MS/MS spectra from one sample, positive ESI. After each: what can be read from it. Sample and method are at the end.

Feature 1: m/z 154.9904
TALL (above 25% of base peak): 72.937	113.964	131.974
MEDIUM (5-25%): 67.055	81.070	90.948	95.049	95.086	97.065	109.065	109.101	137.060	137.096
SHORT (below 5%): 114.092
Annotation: Probably not a sample metabolite as such: iron adduct ion, FeC4H7N2O+. Confidence 0.95. Retention time: 4.0 min.

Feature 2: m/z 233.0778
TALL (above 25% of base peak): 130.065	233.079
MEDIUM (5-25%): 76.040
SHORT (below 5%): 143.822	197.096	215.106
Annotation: Ion formula probably C11H14NaO4+. Another ion of the same compound would help confirm this. Retention time: 4.0 min.

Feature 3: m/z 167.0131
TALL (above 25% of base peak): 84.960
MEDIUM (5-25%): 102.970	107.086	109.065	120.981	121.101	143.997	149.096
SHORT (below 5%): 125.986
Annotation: Likely inorganic or metal-containing ion. Confidence 0.80. Retention time: 4.1 min.

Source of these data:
Sample origin: Mus musculus
Instrument: Q Exactive
Preparation in this study: Microflow LC on a Q Exactive.
Study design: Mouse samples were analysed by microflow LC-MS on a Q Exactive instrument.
Sample metadata: method: microflow LC, Q Exactive
Project: 07192021 samples QE data
